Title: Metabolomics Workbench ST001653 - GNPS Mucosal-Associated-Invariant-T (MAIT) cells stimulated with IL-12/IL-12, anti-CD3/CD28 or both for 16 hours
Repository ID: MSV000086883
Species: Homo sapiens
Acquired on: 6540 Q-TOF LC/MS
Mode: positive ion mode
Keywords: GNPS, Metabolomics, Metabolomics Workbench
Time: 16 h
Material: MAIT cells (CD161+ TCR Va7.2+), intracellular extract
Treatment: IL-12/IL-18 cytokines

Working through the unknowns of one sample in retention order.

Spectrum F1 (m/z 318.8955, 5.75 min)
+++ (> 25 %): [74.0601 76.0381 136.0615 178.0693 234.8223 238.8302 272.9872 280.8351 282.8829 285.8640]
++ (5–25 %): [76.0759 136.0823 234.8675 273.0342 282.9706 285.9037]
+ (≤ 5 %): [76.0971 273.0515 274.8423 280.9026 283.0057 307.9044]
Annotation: Low-mass fragments fit 76.0759 C3H10NO+, 74.0601 C3H8NO+.

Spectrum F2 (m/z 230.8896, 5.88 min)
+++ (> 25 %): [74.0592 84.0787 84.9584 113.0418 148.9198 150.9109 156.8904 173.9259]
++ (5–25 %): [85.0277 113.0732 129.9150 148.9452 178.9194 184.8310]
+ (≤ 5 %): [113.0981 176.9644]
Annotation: Neutral losses: C2H2O3 to 156.8904.

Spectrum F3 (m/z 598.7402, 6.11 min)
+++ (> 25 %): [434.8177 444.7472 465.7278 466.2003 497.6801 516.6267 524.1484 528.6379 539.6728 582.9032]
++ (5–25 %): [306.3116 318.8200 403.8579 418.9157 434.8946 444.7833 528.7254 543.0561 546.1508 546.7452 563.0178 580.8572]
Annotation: Reads as inorganic or metal-containing ion.

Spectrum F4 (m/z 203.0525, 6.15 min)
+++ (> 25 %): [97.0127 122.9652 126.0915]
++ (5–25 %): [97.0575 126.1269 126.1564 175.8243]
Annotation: Unassigned.

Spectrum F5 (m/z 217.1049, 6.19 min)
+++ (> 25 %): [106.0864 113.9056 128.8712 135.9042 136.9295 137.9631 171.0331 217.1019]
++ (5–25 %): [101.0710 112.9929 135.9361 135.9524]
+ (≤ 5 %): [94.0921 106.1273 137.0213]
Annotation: Low-mass fragments fit 106.0864 C4H12NO2+, 101.0710 C4H9N2O+.

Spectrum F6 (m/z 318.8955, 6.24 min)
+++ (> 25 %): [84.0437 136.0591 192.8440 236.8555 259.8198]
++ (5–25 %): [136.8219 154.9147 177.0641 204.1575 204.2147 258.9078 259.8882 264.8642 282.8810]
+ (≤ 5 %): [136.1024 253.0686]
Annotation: Reads as inorganic or metal-containing ion.

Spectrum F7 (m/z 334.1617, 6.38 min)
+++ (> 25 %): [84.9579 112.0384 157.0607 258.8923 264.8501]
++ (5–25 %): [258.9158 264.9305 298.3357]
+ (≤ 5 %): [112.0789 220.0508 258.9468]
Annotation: Low-mass fragments fit 157.0607 C6H9N2O3+, 112.0384 C5H6NO2+.

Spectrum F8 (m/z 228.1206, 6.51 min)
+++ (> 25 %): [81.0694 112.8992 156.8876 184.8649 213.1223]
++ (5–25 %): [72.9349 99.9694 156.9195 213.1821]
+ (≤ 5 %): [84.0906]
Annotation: Ion formula probably C9H19NNaO4+. Another ion of the same compound would help confirm this. Some main peaks are unassigned, so the spectrum may be mixed.
